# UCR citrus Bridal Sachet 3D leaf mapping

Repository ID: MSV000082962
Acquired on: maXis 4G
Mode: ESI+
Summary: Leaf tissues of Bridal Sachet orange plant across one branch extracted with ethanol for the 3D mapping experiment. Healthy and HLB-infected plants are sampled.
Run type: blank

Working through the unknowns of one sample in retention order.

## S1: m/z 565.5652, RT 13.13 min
89.0588 19
281.2937 152 C18H37N2+
282.2793 868 C18H36NO+
283.2816 177
299.3027 162 C18H39N2O+
300.3079 34
309.3260 167 C20H41N2+
310.3096 752 C20H40NO+
311.3113 205
312.3127 30
327.3377 152 C20H43N2O+
328.3359 36
547.3234 33
565.5652 999 C36H73N2O2+ (precursor)
Identity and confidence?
Likely N-[2-(hexadecanoylamino)ethyl]octadecanamide, CCCCCCCCCCCCCCCCCC(=O)NCCNC(=O)CCCCCCCCCCCCCCC or a close isomer (C36H72N2O2, [M+H]+). Likely class: Fatty Acyls. (p = 0.73).
Possible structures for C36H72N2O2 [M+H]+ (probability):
  N-[2-(hexadecanoylamino)ethyl]octadecanamide, CCCCCCCCCCCCCCCCCC(=O)NCCNC(=O)CCCCCCCCCCCCCCC, p=0.73
  not listed, p=0.27

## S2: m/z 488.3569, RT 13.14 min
89.0592 67
121.0629 69 C8H9O+
133.0850 129
147.0810 27
165.0902 62
177.1109 67
209.1169 26
221.1396 20
233.1888 103
271.1519 20
277.2140 101
278.2181 26
321.2390 25
359.2045 392 C18H31O7+ (loss of C8H19N)
360.2090 66
471.3306 999 C26H47O7+ (loss of NH3)
472.3329 267
473.3348 53
488.3577 734 C26H50NO7+ (precursor)
What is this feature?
[M+NH4]+ of C26H46O7, probably CC(C)(C)CC(C)(C)c1ccc(OCCOCCOCCOCCOCCOCCO)cc1. Likely class: Benzene and substituted derivatives. (p = 0.77).
Possible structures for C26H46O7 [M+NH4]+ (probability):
  CC(C)(C)CC(C)(C)c1ccc(OCCOCCOCCOCCOCCOCCO)cc1, p=0.77
  not listed, p=0.23

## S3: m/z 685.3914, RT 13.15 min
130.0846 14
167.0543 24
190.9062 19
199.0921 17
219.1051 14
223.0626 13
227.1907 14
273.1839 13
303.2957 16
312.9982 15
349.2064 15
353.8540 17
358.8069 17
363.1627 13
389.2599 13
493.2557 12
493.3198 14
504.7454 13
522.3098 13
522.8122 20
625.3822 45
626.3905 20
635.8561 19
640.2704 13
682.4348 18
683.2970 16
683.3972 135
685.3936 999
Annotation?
Ion formula C34H62KO11+; adduct and structure open. Another ion of the same compound would help confirm this.

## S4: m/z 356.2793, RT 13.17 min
89.0571 89
89.0701 72
93.0672 109
115.9603 55
121.0615 236
133.0675 57
133.0822 132
147.0838 50
165.0876 50
182.9267 67
188.9032 47
200.8567 47
207.1032 124
210.1178 67
219.0833 32
222.0454 45
227.0655 35
227.1262 999 C12H19O4+ (loss of C8H19N)
228.1290 219
229.1309 52
233.1909 32
242.8401 55
299.1929 42
340.2612 89
What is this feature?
Tentatively CC(C)(C)CC(C)(C)c1ccc(OCCOCCOCCO)cc1 (C20H34O4, [M+NH4]+). This scan alone may not settle the call. (p = 0.58).
Possible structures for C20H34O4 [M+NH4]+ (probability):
  CC(C)(C)CC(C)(C)c1ccc(OCCOCCOCCO)cc1, p=0.58
  CCCCCC(C)(C)c1ccc(OCCOCCOCCO)cc1, p=0.03
  not listed, p=0.39

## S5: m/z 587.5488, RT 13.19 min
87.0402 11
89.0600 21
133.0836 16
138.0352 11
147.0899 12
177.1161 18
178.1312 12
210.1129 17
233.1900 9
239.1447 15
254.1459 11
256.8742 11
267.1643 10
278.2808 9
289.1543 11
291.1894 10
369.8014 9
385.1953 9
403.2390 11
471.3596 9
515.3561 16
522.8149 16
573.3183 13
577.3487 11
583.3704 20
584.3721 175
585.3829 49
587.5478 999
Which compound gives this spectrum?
Best ion formula, uncertain: C36H72N2NaO2+. Another ion of the same compound would help confirm this.

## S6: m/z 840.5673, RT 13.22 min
87.0400 35
89.0594 131 C4H9O2+
133.0848 89 C6H13O3+
147.0736 17
149.0961 40 C10H13O+
150.0623 25
155.0674 17
165.0835 38
177.1162 29
221.1363 17 C10H21O5+
233.1878 166
234.1941 46
246.1094 19
271.1474 17 C21H19+
277.2162 79 C18H29O2+
278.2256 18
307.1935 17
321.2382 26 C20H33O3+
366.2724 17
391.1979 21
419.2236 21
669.4157 170
670.4169 89
671.4285 49
713.4491 19
823.5358 106 C42H79O15+ (loss of NH3)
824.5361 64 C41H78NO15+ (loss of CH4)
840.5661 999 C42H82NO15+ (precursor)
Identity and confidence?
Best ion formula, uncertain: C42H82NO15+. (p = 0.54).
Possible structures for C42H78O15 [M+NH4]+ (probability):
  Triton X-100.14, CC(C)(C)CC(C)(C)c1ccc(OCCOCCOCCOCCOCCOCCOCCOCCOCCOCCOCCOCCOCCOCCO)cc1, p=0.10
  CCCCCCCCc1ccc(OCCOCCOCCOCCOCCOCCOCCOCCOCCOCCOCCOCCOCCOCCO)cc1, p=0.07
  not listed, p=0.83

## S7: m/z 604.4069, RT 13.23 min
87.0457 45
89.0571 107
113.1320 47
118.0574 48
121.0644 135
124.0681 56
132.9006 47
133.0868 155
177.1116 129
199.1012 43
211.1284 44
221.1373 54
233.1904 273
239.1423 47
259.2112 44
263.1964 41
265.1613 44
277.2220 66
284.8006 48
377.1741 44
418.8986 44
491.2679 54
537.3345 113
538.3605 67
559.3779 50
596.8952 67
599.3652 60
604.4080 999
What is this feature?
Best ion formula, uncertain: C28H62NO10S+. The call may need more than this one scan.

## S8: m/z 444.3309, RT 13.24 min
89.0591 84
121.0639 157 C8H9O+
133.0842 120
149.0950 26
165.0892 106
177.1092 41
209.1161 67 C12H17O3+
227.1310 32
233.1897 96
234.1894 22
271.1547 22
277.2157 63
278.2173 26
315.1788 568 C16H27O6+ (loss of C8H19N)
316.1828 175
321.2454 29
427.3046 999 C24H43O6+ (loss of NH3)
428.3084 248
429.3086 56
444.3329 374 C24H46NO6+ (precursor)
Which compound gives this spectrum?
[M+NH4]+ of C24H42O6, probably CC(C)(C)CC(C)(C)c1ccc(OCCOCCOCCOCCOCCO)cc1. (p = 0.75).
Possible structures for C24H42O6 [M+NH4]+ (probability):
  CC(C)(C)CC(C)(C)c1ccc(OCCOCCOCCOCCOCCO)cc1, p=0.75
  CCCCCC(C)(C)c1ccc(OCCOCCOCCOCCOCCO)cc1, p=0.05
  not listed, p=0.20

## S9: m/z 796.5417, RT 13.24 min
89.0596 128 C4H9O2+
119.0494 14 C8H7O+
121.0639 24 C8H9O+
133.0849 163 C6H13O3+
135.0806 16 C9H11O+
135.1149 14 C10H15+
147.0787 18 C10H11O+
149.0947 15 C10H13O+
165.0907 38
175.0931 31
177.1108 32
191.1060 25 C12H15O2+
210.1220 19
233.1887 120
234.1907 49
247.2056 20 C17H27O+
259.2008 16
260.2058 17
269.2508 15
277.2157 144 C18H29O2+
278.2155 35
375.1970 19
625.3940 67
626.4042 31 C30H60NO12+ (loss of C10H18O2)
779.5166 131 C40H75O14+ (loss of NH3)
780.5222 61
781.5266 45
796.5421 999 C40H78NO14+ (precursor)
Identity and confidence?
[M+NH4]+ of C40H74O14; a weak lead is Triton X-100.13, CC(C)(C)CC(C)(C)c1ccc(OCCOCCOCCOCCOCCOCCOCCOCCOCCOCCOCCOCCOCCO)cc1 or something close to it. This scan alone may not settle the call. (p = 0.51).
Possible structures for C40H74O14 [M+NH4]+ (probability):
  Triton X-100.13, CC(C)(C)CC(C)(C)c1ccc(OCCOCCOCCOCCOCCOCCOCCOCCOCCOCCOCCOCCOCCO)cc1, p=0.30
  CCCCCCCCc1ccc(OCCOCCOCCOCCOCCOCCOCCOCCOCCOCCOCCOCCOCCO)cc1, p=0.12
  not listed, p=0.58

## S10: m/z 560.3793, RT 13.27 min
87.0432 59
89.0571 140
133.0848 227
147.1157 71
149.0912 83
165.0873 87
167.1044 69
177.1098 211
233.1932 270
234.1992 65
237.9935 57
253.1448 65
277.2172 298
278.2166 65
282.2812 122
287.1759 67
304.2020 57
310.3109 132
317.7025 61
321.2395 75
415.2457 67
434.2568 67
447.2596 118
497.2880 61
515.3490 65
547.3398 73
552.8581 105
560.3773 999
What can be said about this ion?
Best ion formula, uncertain: C29H54NO9+. The call may need more than this one scan.

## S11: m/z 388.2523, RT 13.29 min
89.0575 62
113.0581 64 C6H9O2+
133.0845 421 C6H13O3+
134.0850 47
158.9604 96
176.9911 71
177.1163 49
180.8441 79
184.8792 32
201.1038 93
221.0732 86
248.8997 52
252.8736 66
255.0712 42
280.9878 44
283.1722 101 C12H27O7+ (loss of C4H11NO2)
284.1690 44 C11H26NO7+ (loss of C5H12O2)
327.1999 66 C14H31O8+ (loss of C2H7NO)
328.7045 54
351.1961 59
353.2134 76 C16H33O8+ (loss of H2O + NH3)
354.1998 62
369.8589 47
371.2263 999 C16H35O9+ (loss of NH3)
371.6943 47
372.2176 192
374.2303 39
385.6941 42
What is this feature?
[M+NH4]+ of C16H34O9, probably Octaethylene glycol, OCCOCCOCCOCCOCCOCCOCCOCCO. This scan alone may not settle the call. (p = 0.81).
Possible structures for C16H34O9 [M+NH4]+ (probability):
  Octaethylene glycol, OCCOCCOCCOCCOCCOCCOCCOCCO, p=0.81
  not listed, p=0.19

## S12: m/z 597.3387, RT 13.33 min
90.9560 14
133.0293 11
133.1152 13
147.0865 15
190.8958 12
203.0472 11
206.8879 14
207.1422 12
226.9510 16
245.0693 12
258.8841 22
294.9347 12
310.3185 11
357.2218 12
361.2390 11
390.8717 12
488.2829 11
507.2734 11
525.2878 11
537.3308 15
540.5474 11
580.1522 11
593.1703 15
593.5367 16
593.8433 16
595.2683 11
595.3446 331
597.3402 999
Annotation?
Ion formula C30H54KO9+; adduct and structure open. Another ion of the same compound would help confirm this.

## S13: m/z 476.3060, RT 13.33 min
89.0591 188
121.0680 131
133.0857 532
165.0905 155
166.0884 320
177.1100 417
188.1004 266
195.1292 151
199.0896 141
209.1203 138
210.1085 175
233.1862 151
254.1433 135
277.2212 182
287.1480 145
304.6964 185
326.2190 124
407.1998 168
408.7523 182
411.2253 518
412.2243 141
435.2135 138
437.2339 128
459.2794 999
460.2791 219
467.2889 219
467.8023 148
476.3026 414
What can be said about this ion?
[M+NH4]+ of C20H42O11, probably decaethylene glycol, OCCOCCOCCOCCOCCOCCOCCOCCOCCOCCO. Some main peaks are unassigned, so the spectrum may be mixed.

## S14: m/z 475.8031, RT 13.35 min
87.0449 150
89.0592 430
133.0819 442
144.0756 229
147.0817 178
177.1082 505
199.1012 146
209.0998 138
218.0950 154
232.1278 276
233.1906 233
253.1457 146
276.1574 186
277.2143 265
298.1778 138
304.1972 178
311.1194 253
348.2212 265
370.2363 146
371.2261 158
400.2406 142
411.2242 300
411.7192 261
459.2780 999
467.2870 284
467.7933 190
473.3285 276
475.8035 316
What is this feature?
Fragments with one fitting formula: 89.0592 C4H9O2+, 87.0449 C4H7O2+. Commonly read as 89.0592 (polyethylene glycol unit), though other structures fit. No formula scored well. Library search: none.

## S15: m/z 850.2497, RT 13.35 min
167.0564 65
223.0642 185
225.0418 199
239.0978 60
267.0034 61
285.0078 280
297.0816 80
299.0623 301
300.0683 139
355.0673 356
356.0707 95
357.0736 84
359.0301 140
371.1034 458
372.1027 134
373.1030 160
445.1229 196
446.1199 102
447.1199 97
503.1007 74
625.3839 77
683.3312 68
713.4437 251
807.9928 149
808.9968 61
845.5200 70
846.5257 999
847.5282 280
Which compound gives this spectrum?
Likely siloxane background ion. This scan alone may not settle the call. (p = 0.93)

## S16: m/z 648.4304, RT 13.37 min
87.0435 90 C4H7O2+
89.0582 142 C4H9O2+
131.0864 43 C10H11+
133.0840 186 C6H13O3+
134.0905 62
147.0828 59
165.0920 102
175.1038 40
207.1339 40
221.1398 50
222.1351 57
233.1622 51
261.2073 45
273.9406 40
277.2187 167
313.0045 50
321.2379 40
323.7399 79
353.2046 50
477.9786 42
481.2604 98 C22H41O11+ (loss of C11H21N)
491.2755 51
520.9589 51
535.3119 99 C26H47O11+ (loss of C7H15N)
538.3019 53
581.3675 347 C32H53O9+ (loss of CH9NO2)
644.5950 51
648.4305 999 C33H62NO11+ (precursor)
What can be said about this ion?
Best ion formula, uncertain: C33H62NO11+. The call may need more than this one scan. (p = 0.81)

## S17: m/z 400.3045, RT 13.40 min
89.0596 192
121.0419 26
121.0646 226 C8H9O+
133.0831 50
147.0765 32
165.0884 116
177.1095 38
209.1156 41 C12H17O3+ (loss of C10H25NO2)
210.1207 22
227.1270 21
233.1862 72
253.1425 20
271.1518 999 C14H23O5+ (loss of C8H19N)
272.1532 197
273.1504 22
277.2178 57
383.2752 523 C22H39O5+ (loss of NH3)
384.2811 133
400.3058 126 C22H42NO5+ (precursor)
Best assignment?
Tentatively Triton X-45(n=4), CC(C)(C)CC(C)(C)c1ccc(OCCOCCOCCOCCO)cc1 (C22H38O5, [M+NH4]+). This scan alone may not settle the call. (p = 0.52).
Possible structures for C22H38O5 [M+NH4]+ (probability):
  Triton X-45(n=4), CC(C)(C)CC(C)(C)c1ccc(OCCOCCOCCOCCO)cc1, p=0.52
  not listed, p=0.48

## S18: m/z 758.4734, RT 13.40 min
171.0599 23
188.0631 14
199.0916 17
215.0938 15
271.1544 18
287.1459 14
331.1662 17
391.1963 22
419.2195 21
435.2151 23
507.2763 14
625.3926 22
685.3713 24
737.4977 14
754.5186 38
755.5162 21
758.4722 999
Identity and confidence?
Ion formula C32H72NO18+; adduct and structure open. Another ion of the same compound would help confirm this.

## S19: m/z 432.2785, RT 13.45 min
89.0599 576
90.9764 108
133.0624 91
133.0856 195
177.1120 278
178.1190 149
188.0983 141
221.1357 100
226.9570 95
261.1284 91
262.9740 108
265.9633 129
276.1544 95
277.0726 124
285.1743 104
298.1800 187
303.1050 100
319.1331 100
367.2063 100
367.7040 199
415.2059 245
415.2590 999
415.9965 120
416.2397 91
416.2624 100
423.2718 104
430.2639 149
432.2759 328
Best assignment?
Ion formula C18H42NO10+; adduct and structure open. This scan alone may not settle the call. Some main peaks are unassigned, so the spectrum may be mixed.
